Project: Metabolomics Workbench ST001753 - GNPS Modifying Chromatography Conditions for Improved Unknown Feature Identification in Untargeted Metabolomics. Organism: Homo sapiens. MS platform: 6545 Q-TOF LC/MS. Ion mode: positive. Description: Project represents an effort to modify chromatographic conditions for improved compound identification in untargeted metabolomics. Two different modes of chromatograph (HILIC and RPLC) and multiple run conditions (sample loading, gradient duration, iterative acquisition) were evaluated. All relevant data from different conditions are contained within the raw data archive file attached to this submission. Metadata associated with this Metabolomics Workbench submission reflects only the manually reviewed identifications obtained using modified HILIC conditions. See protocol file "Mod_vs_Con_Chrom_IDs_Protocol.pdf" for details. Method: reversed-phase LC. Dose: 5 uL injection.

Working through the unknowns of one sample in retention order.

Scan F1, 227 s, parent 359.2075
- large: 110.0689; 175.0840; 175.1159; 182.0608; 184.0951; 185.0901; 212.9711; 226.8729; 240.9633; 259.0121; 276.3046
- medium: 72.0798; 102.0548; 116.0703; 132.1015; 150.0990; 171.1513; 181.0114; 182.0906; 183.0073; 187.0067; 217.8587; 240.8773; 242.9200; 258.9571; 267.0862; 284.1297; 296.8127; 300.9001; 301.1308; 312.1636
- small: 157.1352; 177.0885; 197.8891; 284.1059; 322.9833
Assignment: By mass alone: 116.0703 C5H10NO2+, 102.0548 C4H8NO2+, 72.0798 C4H10N+. No confident formula. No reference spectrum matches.

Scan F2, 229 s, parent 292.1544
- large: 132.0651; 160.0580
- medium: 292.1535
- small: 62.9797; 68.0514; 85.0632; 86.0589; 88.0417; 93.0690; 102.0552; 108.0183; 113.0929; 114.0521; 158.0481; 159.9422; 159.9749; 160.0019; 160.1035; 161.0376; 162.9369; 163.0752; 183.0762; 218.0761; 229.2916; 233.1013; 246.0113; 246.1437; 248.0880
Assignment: By mass alone: 132.0651 C5H10NO3+, 86.0589 C4H8NO+. No confident formula. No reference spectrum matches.

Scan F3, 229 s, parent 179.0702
- large: 94.0416 [C6H6O+•]; 101.0395 [C8H5+ (loss of C2H6O3)]; 147.0025
- medium: 58.0290; 96.9386; 150.9705
- small: 101.0633; 106.9686; 147.0562
Assignment: Tentative composition C10H11O3+. (p = 0.81).
Structure candidates for C10H10O3 [M+H]+, most likely first: 5-(1,4-dioxin-2-yl)cyclohexa-1,5-dien-1-ol, OC1=CCCC(C2=COC=CO2)=C1 0.08; 5-Acetyl-2-methoxybenzaldehyde, COc1ccc(C(C)=O)cc1C=O 0.04; not listed 0.88
